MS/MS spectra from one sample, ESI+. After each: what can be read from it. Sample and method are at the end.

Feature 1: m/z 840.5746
[{840.5756, 100} "C46H83NO10P+ (precursor)" / {837.5917, 17} / {155.0741, 15} "C11H9N+•" / {143.1410, 13} / {380.3202, 10} / {439.3808, 10} / {184.0746, 8} / {133.0890, 8} "C9H11N+•" / {323.1785, 7} / {617.4442, 7} "C37H61O7+" / {836.6263, 7} / {838.5965, 7} / {297.1656, 7}]
ID: Tentative composition C46H83NO10P+. Elutes at 6.8 min.

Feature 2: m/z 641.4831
[{459.2793, 100} "C20H43O11+" / {177.1116, 41} "C8H17O4+" / {460.2839, 38} / {133.0862, 31} "C6H13O3+" / {221.1382, 14} "C10H21O5+" / {415.2541, 9} "C18H39O10+" / {371.2256, 9} / {265.1629, 9} / {461.2878, 8} / {178.1192, 7} / {416.2544, 6} / {427.3558, 5} / {309.1931, 5} / {641.4896, 5} "C33H69O11+ (precursor)"]
ID: Tentative composition C33H69O11+. The call may need more than this one scan. Elutes at 6.9 min.
Structure candidates for C33H68O11 [M+H]+, most likely first: C13-Alcohol-10-ethoxylate, CCCCCCCCCCCCCOCCOCCOCCOCCOCCOCCOCCOCCOCCOCCO (12%); CC(C)CCCCCCCCCCOCCOCCOCCOCCOCCOCCOCCOCCOCCOCCO (4%); other (84%)

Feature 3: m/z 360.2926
[{296.2948, 100} "C19H38NO+ loss of CH4OS" / {297.2958, 34} / {360.2928, 34} "C20H42NO2S+ (precursor)" / {122.0634, 13} "C4H12NOS+" / {105.0366, 12} "C4H9OS+" / {109.1002, 5} / {240.2398, 4} / {297.3643, 3}]
ID: Ion C20H42NO2S+, likely [M+H]+ of C20H41NO2S; structure open. Elutes at 6.6 min.

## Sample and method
Organism or sample type: Cyanobacteria
Instrument: maXis
Study: Cyanobacteria Plate 32 33 34
Keywords: cyanobacterial extracts
